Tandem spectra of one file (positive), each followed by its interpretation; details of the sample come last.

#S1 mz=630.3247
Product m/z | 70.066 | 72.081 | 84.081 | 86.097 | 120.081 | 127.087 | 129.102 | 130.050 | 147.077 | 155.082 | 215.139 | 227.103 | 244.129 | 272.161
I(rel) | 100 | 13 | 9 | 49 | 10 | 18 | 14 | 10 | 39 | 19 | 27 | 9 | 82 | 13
annotation | C4H8N+ | C4H10N+ | C5H10N+ | C5H12N+ | C8H10N+ | C6H11N2O+ | C6H13N2O+ | C5H8NO3+ | C5H11N2O3+ | C7H11N2O2+ | C10H19N2O3+ | C10H15N2O4+ | C10H18N3O4+ | C12H22N3O4+
Annotation: Composition C30H44N7O8+; not identified further. This scan alone may not settle the call. tR 4.5 min.

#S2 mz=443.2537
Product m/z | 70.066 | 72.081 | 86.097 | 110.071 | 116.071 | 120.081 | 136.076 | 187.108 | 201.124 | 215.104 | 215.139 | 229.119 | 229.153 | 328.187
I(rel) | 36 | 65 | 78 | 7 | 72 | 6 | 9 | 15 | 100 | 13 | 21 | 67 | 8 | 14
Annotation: Small ions: 136.076 C8H10NO+, 120.081 C8H10N+, 116.071 C5H10NO2+, 110.071 C5H8N3+, 86.097 C5H12N+, 72.081 C4H10N+, 70.066 C4H8N+. Possible markers: 86.097 (leucine or isoleucine immonium), 70.066 (proline immonium). tR 4.8 min.

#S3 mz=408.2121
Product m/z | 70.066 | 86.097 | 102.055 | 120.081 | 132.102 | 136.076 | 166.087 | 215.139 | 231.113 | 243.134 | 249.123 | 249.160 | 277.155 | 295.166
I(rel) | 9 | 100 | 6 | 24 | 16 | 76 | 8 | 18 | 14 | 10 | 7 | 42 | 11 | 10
annotation | C4H8N+ | C5H12N+ | C4H8NO2+ | C8H10N+ | C6H14NO2+ | C8H10NO+ | C9H12NO2+ | C10H19N2O3+ (C10H11NO3 lost) | C13H15N2O2+ (C7H15NO4 lost) | C11H19N2O4+ (C9H11NO2 lost) | C13H17N2O3+ (C7H13NO3 lost) | C14H21N2O2+ (C6H9NO4 lost) | C15H21N2O3+ (C5H9NO3 lost) | C15H23N2O4+ (C5H7NO2 lost)
Annotation: Likely formula C20H29N3O6 ([M+H]+, ion C20H30N3O6+). Class: Polypeptides. tR 5.4 min.
Chance of each structure for C20H29N3O6 [M+H]+: 0.08 Glu-Leu-Phe, CC(C)CC(NC(=O)C(N)CCC(=O)O)C(=O)NC(Cc1ccccc1)C(=O)O; 0.03 Glu-Ile-Phe, CCC(C)C(NC(=O)C(N)CCC(=O)O)C(=O)NC(Cc1ccccc1)C(=O)O; 0.89 not listed

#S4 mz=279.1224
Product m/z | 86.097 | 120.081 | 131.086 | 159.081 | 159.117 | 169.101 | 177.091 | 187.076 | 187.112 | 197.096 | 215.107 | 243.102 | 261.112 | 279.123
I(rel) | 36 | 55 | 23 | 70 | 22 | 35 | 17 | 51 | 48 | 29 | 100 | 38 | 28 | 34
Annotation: Mass differences fit H2O to 261.112, 2 H2O to 243.102, CH2O2 + H2O to 215.107. Small ions: 169.101 C13H13+, 159.117 C12H15+, 131.086 C10H11+, 120.081 C8H10N+, 86.097 C5H12N+. Possible markers: 120.081 (phenylalanine immonium), 86.097 (leucine or isoleucine immonium). tR 5.4 min.

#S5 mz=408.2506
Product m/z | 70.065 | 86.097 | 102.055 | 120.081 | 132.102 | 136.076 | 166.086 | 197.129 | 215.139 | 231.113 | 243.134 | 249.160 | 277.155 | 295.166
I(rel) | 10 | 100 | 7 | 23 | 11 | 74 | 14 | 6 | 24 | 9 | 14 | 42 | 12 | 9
annotation | C4H8N+ | C5H12N+ | C4H8NO2+ | C8H10N+ | C6H14NO2+ | C8H10NO+ | C9H12NO2+ | C10H17N2O2+ | C10H19N2O3+ (C11H15NO2 lost) | C13H15N2O2+ (C8H19NO3 lost) | C11H19N2O4+ (C10H15NO lost) | C14H21N2O2+ (C7H13NO3 lost) | C15H21N2O3+ (C6H13NO2 lost) | C15H23N2O4+ (C6H11NO lost)
Annotation: [M+H]+ of C21H33N3O5; a weak lead is Tyr-Leu-Ile, CCC(C)C(NC(=O)C(CC(C)C)NC(=O)C(N)Cc1ccc(O)cc1)C(=O)O or something close to it. tR 5.4 min.

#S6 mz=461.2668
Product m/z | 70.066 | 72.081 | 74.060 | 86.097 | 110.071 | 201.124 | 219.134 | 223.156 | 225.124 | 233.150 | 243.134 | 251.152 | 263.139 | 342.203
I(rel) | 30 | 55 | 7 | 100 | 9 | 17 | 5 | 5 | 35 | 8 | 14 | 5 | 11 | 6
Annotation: Small ions: 110.071 C5H8N3+, 86.097 C5H12N+, 74.060 C3H8NO+, 72.081 C4H10N+, 70.066 C4H8N+. Possible markers: 86.097 (leucine or isoleucine immonium), 70.066 (proline immonium). tR 5.5 min.

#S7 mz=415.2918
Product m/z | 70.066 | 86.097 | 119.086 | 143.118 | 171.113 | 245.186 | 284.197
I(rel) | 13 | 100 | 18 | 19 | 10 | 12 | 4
annotation | C4H8N+ | C5H12N+ | C9H11+ | C7H15N2O+ | C8H15N2O2+ | C12H25N2O3+ (C8H14N2O2 lost) | C14H26N3O3+ (C6H13NO2 lost)
Annotation: [M+H]+ of C20H38N4O5; a weak lead is CC(C)CC(NC(=O)C(CC(C)C)NC(=O)C(NC(=O)C(C)N)C(C)C)C(=O)O or something close to it. tR 5.8 min.

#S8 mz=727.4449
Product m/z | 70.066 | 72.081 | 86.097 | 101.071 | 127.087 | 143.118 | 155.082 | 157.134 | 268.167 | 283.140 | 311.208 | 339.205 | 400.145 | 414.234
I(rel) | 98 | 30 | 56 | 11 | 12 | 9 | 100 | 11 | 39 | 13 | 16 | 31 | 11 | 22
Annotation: Small ions: 157.134 C8H17N2O+, 155.082 C7H11N2O2+, 143.118 C7H15N2O+, 127.087 C6H11N2O+, 101.071 C4H9N2O+, 86.097 C5H12N+, 72.081 C4H10N+, 70.066 C4H8N+. Possible markers: 86.097 (leucine or isoleucine immonium), 70.066 (proline immonium). tR 6.2 min.

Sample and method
Species: Bacteroides thetaiotaomicron
Mass spectrometer: Q Exactive
Medium: PSB
Extract: C18 SPE, methanol-water (1:1)
Time: 0 h
Method: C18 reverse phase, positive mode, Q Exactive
Treatment: Lettuce extract
Strain: VPI-5482
Project: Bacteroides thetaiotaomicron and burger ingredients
